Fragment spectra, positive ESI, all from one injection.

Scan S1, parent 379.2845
HIGH (> 40 %)	105.0337 [C7H5O+] 163.0755 [C10H11O2+]
MID (10–40 %)	67.0547 [C5H7+] 81.0701 [C6H9+] 95.0856 [C7H11+] 379.2834 [C23H39O4+ precursor]
LOW (≤ 10 %)	69.0703 [C5H9+] 91.8917 92.0799 107.0857 [C8H11+] 109.1015 [C8H13+] 113.0599 121.1014 [C9H13+] 123.1170 [C9H15+] 131.0859 [C10H11+] 135.1167 137.1329 [C10H17+] 149.1329 [C11H17+] 164.0789 263.2394 272.7310 347.2582 [C22H35O3+ loss of CH4O]
C23H39O4+; most likely C23H38O4 as [M+H]+. No structure assigned. (p = 0.70). Retention time: 332 s.

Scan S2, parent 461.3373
HIGH (> 40 %)	119.0859 [C9H11+] 141.0662 [C6H9N2O2+] 165.0912 [C10H13O2+] 461.3381 [C27H45N2O4+ precursor]
MID (10–40 %)	67.0546 [C5H7+] 81.0702 [C6H9+] 91.8918 95.0856 [C7H11+] 120.0889
LOW (≤ 10 %)	55.9551 64.9779 122.8969 130.0605 135.1176 [C10H15+] 140.8808 149.0963 [C10H13O+] 150.9586 167.0415 396.9652
Tentative composition C27H45N2O4+. This scan alone may not settle the call. (p = 0.89). Retention time: 320 s.

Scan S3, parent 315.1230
HIGH (> 40 %)	149.0600 [C9H9O2+ loss of C9H10O3]
MID (10–40 %)	105.0336 [C7H5O+ benzoyl] 150.0634
LOW (≤ 10 %)	64.9778 88.0758 90.9767 95.0857 106.0865 238.2535 298.2746
Likely Diethylene glycol dibenzoate, O=C(OCCOCCOC(=O)c1ccccc1)c1ccccc1 (C18H18O5, [M+H]+). (p = 0.84). Retention time: 324 s.
Candidates for C18H18O5 [M+H]+, with the chance of each: Diethylene glycol dibenzoate, O=C(OCCOCCOC(=O)c1ccccc1)c1ccccc1 0.84; other 0.16

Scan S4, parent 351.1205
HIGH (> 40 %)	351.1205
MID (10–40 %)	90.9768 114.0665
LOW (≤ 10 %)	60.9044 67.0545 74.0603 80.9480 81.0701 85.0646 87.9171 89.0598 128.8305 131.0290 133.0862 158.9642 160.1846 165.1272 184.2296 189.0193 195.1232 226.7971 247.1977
Composition C19H20NaO5+; not identified further. Another ion of the same compound would help confirm this. Retention time: 319 s.

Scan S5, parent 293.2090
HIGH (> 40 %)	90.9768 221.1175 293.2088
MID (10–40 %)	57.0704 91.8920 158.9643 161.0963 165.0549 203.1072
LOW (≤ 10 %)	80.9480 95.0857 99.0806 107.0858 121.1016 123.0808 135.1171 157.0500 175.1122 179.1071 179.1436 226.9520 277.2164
Composition C16H30NaO3+; not identified further. Another ion of the same compound would help confirm this. Much of the strong signal is not assigned to this ion. Retention time: 333 s.

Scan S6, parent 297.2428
HIGH (> 40 %)	95.0856 [C7H11+] 109.1014 [C8H13+ loss of C10H20O3] 116.0531 279.2320 [C18H31O2+ loss of H2O]
MID (10–40 %)	69.0702 [C5H9+] 71.0858 [C5H11+] 73.0400 81.0702 [C6H9+] 83.0857 [C6H11+] 88.0217 97.1013 [C7H13+] 111.1171 [C8H15+ loss of C10H18O3] 121.1013 [C9H13+ loss of C9H20O3] 123.1170 [C9H15+ loss of C9H18O3] 137.0964 [C9H13O+ loss of C9H20O2] 139.1121 [C9H15O+ loss of C9H18O2] 148.0253 149.1328 [C11H17+ loss of C7H16O3] 151.1484 [C11H19+ loss of C7H14O3] 233.2269 [C17H29+ loss of CH2O2 + H2O] 261.2213 [C18H29O+ loss of 2 H2O] 280.2356
Composition C18H33O3+; not identified further. (p = 0.99). Retention time: 323 s.

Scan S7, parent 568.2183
HIGH (> 40 %)	149.0600 [C9H9O2+]
MID (10–40 %)	89.0598 [C4H9O2+] 105.0337 [C7H5O+] 193.0868 [C11H13O3+]
LOW (≤ 10 %)	57.0704 [C4H9+] 71.0858 [C5H11+] 90.9766 122.8620 133.0864 [C6H13O3+] 135.0064 145.1018 [C11H13+] 150.0634 203.0981 222.7850
C30H34NO10+; most likely C30H30O10 as [M+NH4]+. No structure assigned. (p = 0.87). Retention time: 333 s.
Candidates for C30H30O10 [M+NH4]+, with the chance of each: O=C(OCCOCCOC(=O)c1ccccc1C(=O)OCCOCCOC(=O)c1ccccc1)c1ccccc1 (in silico) 0.18; other 0.82

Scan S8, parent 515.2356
HIGH (> 40 %)	380.2023
MID (10–40 %)	238.1029 [C16H13FN+] 251.1233 [C18H16F+] 277.1026 279.1182 320.1446 338.1553 381.2057 394.1818 406.1816
LOW (≤ 10 %)	100.0758 [C5H10NO+] 101.0599 [C5H9O2+] 108.0446 [C6H6NO+] 136.0398 159.0442 [C10H7O2+] 249.1079 [C18H14F+] 339.1586 362.1189 [C22H17FNO3+ loss of C9H15NO] 376.1712 378.1871 395.1848 407.1853
C31H32FN2O4+; most likely C31H31FN2O4 as [M+H]+. No structure assigned. (p = 0.81). Retention time: 319 s.
Candidates for C31H31FN2O4 [M+H]+, with the chance of each: CC(C)c1c(C(=O)Nc2ccc(O)cc2)c(-c2ccccc2)c(-c2ccc(F)cc2)n1CCCCC(=O)O (in silico) 0.16; other 0.84

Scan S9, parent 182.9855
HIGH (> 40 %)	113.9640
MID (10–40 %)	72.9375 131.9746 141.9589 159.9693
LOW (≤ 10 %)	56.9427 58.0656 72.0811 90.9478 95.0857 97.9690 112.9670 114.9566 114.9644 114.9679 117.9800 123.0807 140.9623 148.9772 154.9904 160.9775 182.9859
Reads as inorganic or metal-containing ion. (p = 0.80). Retention time: 328 s.

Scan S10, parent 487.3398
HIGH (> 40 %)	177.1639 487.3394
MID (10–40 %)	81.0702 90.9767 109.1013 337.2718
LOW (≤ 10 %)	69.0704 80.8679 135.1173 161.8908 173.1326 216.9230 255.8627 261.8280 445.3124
Small ions: 173.1326 C13H17+, 135.1173 C10H15+, 109.1013 C8H13+, 81.0702 C6H9+, 69.0704 C5H9+. Retention time: 324 s.

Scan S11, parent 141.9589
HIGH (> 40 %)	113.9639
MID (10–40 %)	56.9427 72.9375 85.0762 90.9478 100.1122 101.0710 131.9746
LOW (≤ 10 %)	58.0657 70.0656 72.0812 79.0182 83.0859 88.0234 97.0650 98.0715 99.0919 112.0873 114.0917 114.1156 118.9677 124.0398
Probably not a sample metabolite as such: iron adduct ion, FeC3H4NO2+. This scan alone may not settle the call. (p = 0.95). Retention time: 322 s.

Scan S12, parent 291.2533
HIGH (> 40 %)	89.0598
MID (10–40 %)	57.0704 [C4H9+] 71.0859 [C5H11+] 85.1014 [C6H13+] 90.9767 95.0857 [C7H11+ loss of C9H24O4] 107.0858 [C8H11+ loss of C8H24O4] 133.0863 151.0966 [C6H15O4+ loss of C10H20] 160.0759
LOW (≤ 10 %)	91.8921 116.1278 119.0861 [C9H11+ loss of C7H24O4] 169.0863 173.0674 177.8073 268.0628
Likely 2-[2-(2-decoxyethoxy)ethoxy]ethanol, CCCCCCCCCCOCCOCCOCCO or a close isomer (C16H34O4, [M+H]+). Likely class: Organooxygen compounds. (p = 0.71). Retention time: 326 s.
Candidates for C16H34O4 [M+H]+, with the chance of each: 2-[2-(2-decoxyethoxy)ethoxy]ethanol, CCCCCCCCCCOCCOCCOCCO 0.71; other 0.29

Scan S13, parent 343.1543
HIGH (> 40 %)	105.0337 [C7H5O+] 163.0755 [C10H11O2+ loss of C10H12O3]
MID (10–40 %)	164.0789
LOW (≤ 10 %)	88.0758 106.0370
[M+H]+ of C20H22O5; best candidate, uncertain: Di(propylene glycol) dibenzoate, CC(COCC(C)OC(=O)c1ccccc1)OC(=O)c1ccccc1. Likely class: Benzene and substituted derivatives. (p = 0.61). Retention time: 329 s.
Candidates for C20H22O5 [M+H]+, with the chance of each: Di(propylene glycol) dibenzoate, CC(COCC(C)OC(=O)c1ccccc1)OC(=O)c1ccccc1 0.61; 2-(2-benzoyloxypropoxy)propyl benzoate, CC(COC(=O)c1ccccc1)OCC(C)OC(=O)c1ccccc1 0.11; 3-(3-benzoyloxypropoxy)propyl benzoate, O=C(OCCCOCCCOC(=O)c1ccccc1)c1ccccc1 0.10; 2-(1-benzoyloxypropan-2-yloxy)propyl benzoate, CC(COC(=O)c1ccccc1)OC(C)COC(=O)c1ccccc1 0.09; other 0.09

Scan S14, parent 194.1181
HIGH (> 40 %)	135.0444 [C8H7O2+ loss of C3H9N] 194.1181 [C11H16NO2+ precursor]
MID (10–40 %)	58.0656 [C3H8N+ loss of C8H8O2] 89.0598 135.1172 [C10H15+ loss of CHNO2]
LOW (≤ 10 %)	60.0449 [C2H6NO+ loss of C9H10O] 73.0287 [C3H5O2+ loss of C8H11N] 81.0701 [C6H9+ loss of C5H7NO2] 91.8920 93.0700 [C7H9+ loss of C4H7NO2] 107.0856 [C8H11+ loss of C3H5NO2] 109.1014 [C8H13+ loss of C3H3NO2] 112.0065 121.1014 125.9641 126.9723 130.0173 131.9513 133.0864 136.0477 136.1205 149.9619
Tentative composition C11H16NO2+. (p = 0.80). Retention time: 329 s.
Candidates, with the chance of each: (3-carboxyphenyl)methyl-trimethylazanium, C[N+](C)(C)Cc1cccc(C(=O)O)c1 as [M]+ 0.30; (4-carboxyphenyl)methyl-trimethylazanium, C[N+](C)(C)Cc1ccc(C(=O)O)cc1 as [M]+ 0.17; 1,3-Benzodioxolylbutanamine, CCC(N)Cc1ccc2c(c1)OCO2 as [M+H]+ 0.07; other 0.46

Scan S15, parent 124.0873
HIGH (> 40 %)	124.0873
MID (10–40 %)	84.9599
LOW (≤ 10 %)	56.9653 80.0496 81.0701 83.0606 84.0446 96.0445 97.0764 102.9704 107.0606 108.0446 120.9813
Tentative composition C6H10N3+. The call may need more than this one scan. Retention time: 319 s.

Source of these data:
Organism or sample type: Homo sapiens
MS platform: Q Exactive
Study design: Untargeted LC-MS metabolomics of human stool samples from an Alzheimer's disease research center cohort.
Material: stool
Study: U19 Stanford ADRC Samples
